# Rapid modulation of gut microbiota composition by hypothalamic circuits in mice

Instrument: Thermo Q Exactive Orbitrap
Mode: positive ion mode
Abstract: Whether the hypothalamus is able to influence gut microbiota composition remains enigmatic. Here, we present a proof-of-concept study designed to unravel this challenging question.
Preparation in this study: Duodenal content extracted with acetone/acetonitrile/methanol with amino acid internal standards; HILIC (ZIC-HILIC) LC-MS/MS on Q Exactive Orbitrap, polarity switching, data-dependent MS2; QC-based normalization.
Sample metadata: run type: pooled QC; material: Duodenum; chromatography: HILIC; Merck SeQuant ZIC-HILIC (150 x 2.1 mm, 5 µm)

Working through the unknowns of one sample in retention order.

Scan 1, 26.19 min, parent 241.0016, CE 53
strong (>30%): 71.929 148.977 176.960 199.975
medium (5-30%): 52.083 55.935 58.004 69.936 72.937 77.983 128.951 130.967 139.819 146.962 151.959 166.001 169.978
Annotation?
Likely inorganic or metal-containing ion.

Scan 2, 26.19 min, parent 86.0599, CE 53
strong (>30%): 58.065 [C3H8N+ loss of CO] 86.060 [C4H8NO+ precursor]
medium (5-30%): 52.032
Annotation?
Ion formula C4H8NO+; adduct and structure open. A better scan would help confirm this.

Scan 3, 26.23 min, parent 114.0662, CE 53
strong (>30%): 114.066 [C4H8N3O+ precursor]
medium (5-30%): 86.071 [C3H8N3+ loss of CO]
weak (<5%): 72.045 [C3H6NO+ loss of CH2N2] 104.082
Annotation?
[M+H]+ of C4H7N3O, probably Creatinine, CN1CC(=O)NC1=N.
Ranked candidates: 71% Creatinine, CN1CC(=O)NC1=N as [M+H]+; 5% Creatine, CN(CC(=O)O)C(=N)N as [M+H-H2O]+; 24% something else

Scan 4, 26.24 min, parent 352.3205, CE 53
strong (>30%): 67.054 [C5H7+] 72.081 [C4H10N+] 352.321 [C22H42NO2+ precursor]
medium (5-30%): 55.054 [C4H7+] 69.070 [C5H9+] 70.065 [C4H8N+] 79.054 [C6H7+] 81.070 [C6H9+] 90.091 [C4H12NO+] 95.085 [C7H11+]
weak (<5%): 78.886 84.107 152.885
What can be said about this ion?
[M+H]+ of C22H41NO2; a weak lead is 2-(dimethylamino)ethyl (9Z,12Z)-octadeca-9,12-dienoate, CCCCCC=CCC=CCCCCCCCC(=O)OCCN(C)C or something close to it. Class: Fatty Acyls.
Ranked candidates for C22H41NO2 [M+H]+: 56% 2-(dimethylamino)ethyl (9Z,12Z)-octadeca-9,12-dienoate, CCCCCC=CCC=CCCCCCCCC(=O)OCCN(C)C; 5% N-(1-hydroxybutan-2-yl)octadeca-9,12-dienamide, CCCCCC=CCC=CCCCCCCCC(=O)NC(CC)CO; 39% something else

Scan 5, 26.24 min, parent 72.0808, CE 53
strong (>30%): 72.081 [C4H10N+ precursor]
medium (5-30%): 56.050 [C3H6N+ loss of CH4] 57.058 70.065
weak (<5%): 50.949 55.055 [C4H7+ loss of NH3] 57.828 61.142 68.535
What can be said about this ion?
Ion formula C4H10N+; adduct and structure open.

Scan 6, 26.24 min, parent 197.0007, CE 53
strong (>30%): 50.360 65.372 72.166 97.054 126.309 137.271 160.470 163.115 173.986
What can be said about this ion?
Likely inorganic or metal-containing ion. A better scan would help confirm this.

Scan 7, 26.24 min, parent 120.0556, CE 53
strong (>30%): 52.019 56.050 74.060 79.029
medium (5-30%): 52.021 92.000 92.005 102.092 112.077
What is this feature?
Ion formula C6H6N3+; adduct and structure open. A better scan would help confirm this. The spectrum may be mixed.

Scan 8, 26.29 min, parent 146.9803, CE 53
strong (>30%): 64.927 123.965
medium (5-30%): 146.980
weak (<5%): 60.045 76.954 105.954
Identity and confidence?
Likely inorganic or metal-containing ion.

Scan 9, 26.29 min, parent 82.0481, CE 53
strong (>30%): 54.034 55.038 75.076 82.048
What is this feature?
Ion formula C4H5N2+; adduct and structure open. What was isolated is the M+1 isotope of that ion.

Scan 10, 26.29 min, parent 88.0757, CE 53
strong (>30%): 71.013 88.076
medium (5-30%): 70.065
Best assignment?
C4H10NO+; most likely C4H9NO as [M+H]+. No structure assigned.

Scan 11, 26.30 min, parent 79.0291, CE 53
strong (>30%): 52.019 [C3H2N+ loss of HCN]
medium (5-30%): 79.029 [C4H3N2+ precursor]
weak (<5%): 52.609 54.295 56.295 64.377 75.297
Identity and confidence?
C4H3N2+; most likely C4H2N2 as [M+H]+. No structure assigned. A better scan would help confirm this.
Ranked candidates for C4H2N2 [M+H]+: 30% fumaronitrile, N#CC=CC#N; 70% something else

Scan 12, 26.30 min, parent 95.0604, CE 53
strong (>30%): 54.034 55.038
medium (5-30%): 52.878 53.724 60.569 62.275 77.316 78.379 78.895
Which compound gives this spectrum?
Ion formula probably C5H7N2+. Some main peaks are unassigned, so the spectrum may be mixed.

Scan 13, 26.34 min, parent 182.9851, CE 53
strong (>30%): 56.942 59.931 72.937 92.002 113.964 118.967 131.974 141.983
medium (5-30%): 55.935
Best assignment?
Likely inorganic or metal-containing ion.

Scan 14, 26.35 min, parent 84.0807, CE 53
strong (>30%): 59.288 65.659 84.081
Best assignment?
Ion formula C5H10N+; adduct and structure open. A better scan would help confirm this. The spectrum may be mixed.

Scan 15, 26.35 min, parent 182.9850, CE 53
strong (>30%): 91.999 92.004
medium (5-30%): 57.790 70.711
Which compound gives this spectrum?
Likely inorganic or metal-containing ion. A better scan would help confirm this.

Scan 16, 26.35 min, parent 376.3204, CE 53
strong (>30%): 72.081 [C4H10N+] 92.004 376.320 [C24H42NO2+ precursor]
medium (5-30%): 70.065 [C4H8N+] 90.091 [C4H12NO+] 91.054 [C7H7+] 99.044 [C5H7O2+] 114.066 201.844 315.139 335.106 337.211 358.707
Identity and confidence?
[M+H]+ of C24H41NO2; a weak lead is CCCCCC=CCC=CCC=CCC=CCCCC(=O)OCCN(C)C or something close to it.
Ranked candidates for C24H41NO2 [M+H]+: 30% CCCCCC=CCC=CCC=CCC=CCCCC(=O)OCCN(C)C; 7% CCCCCCC#CC1CCCC1CC=CCCCC(=O)OCCN(C)C; 5% N-(4-hydroxybutyl)icosa-5,8,11,14-tetraenamide, CCCCCC=CCC=CCC=CCC=CCCCC(=O)NCCCCO; 58% something else

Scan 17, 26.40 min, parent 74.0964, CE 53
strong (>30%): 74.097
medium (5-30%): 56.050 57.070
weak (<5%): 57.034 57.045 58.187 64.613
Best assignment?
Ion formula C4H12N+; adduct and structure open.

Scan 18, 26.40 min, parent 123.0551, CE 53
strong (>30%): 123.055 [C6H7N2O+ precursor]
medium (5-30%): 55.003 77.914 80.049 [C5H6N+ loss of HNCO] 92.004 95.061 [C5H7N2+ loss of CO] 96.044 [C5H6NO+ loss of HCN] 100.099
What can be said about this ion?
[M+H]+ of C6H6N2O, probably Nicotinamide, NC(=O)c1cccnc1. Class: Pyridines and derivatives. A better scan would help confirm this.
Ranked candidates for C6H6N2O [M+H]+: 83% Nicotinamide, NC(=O)c1cccnc1; 3% Isonicotinamide, NC(=O)c1ccncc1; 14% something else

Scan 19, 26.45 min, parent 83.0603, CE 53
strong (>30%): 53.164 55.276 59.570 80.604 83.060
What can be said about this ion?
Ion formula C4H7N2+; adduct and structure open. A better scan would help confirm this. Some main peaks are unassigned, so the spectrum may be mixed.

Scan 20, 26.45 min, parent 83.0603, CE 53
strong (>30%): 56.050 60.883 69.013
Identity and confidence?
Ion formula C4H7N2+; adduct and structure open. A better scan would help confirm this. Some main peaks are unassigned, so the spectrum may be mixed.

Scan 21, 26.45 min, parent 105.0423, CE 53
strong (>30%): 64.016 [C2H3NNa+ loss of C2H3N]
medium (5-30%): 59.031 68.025
Annotation?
Ion formula probably C4H6N2Na+. A better scan would help confirm this.

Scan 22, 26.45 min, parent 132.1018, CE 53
strong (>30%): 86.096 [C5H12N+ loss of CH2O2]
medium (5-30%): 67.178
What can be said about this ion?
C6H14NO2+; most likely C6H13NO2 as [M+H]+. No structure assigned. Class: Carboxylic acids and derivatives. A better scan would help confirm this.
Ranked candidates for C6H13NO2 [M+H]+: 9% 2-(propylamino)propanoic acid, CCCNC(C)C(=O)O; 8% Leucine, CC(C)CC(N)C(=O)O; 83% something else

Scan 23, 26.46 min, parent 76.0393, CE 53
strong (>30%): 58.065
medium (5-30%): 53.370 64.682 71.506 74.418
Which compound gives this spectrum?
Ion formula C2H6NO2+; adduct and structure open. A better scan would help confirm this. Some main peaks are unassigned, so the spectrum may be mixed.

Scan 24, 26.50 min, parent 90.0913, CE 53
strong (>30%): 72.081 [C4H10N+ loss of H2O] 90.091 [C4H12NO+ precursor]
medium (5-30%): 70.065
weak (<5%): 56.050 57.058
Identity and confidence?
[M+H]+ of C4H11NO, probably Dimethylethanolamine, CN(C)CCO. Class: Organonitrogen compounds.
Ranked candidates for C4H11NO [M+H]+: 77% Dimethylethanolamine, CN(C)CCO; 23% something else

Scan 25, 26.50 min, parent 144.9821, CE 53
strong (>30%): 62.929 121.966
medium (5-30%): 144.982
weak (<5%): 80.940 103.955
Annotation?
Likely inorganic or metal-containing ion.
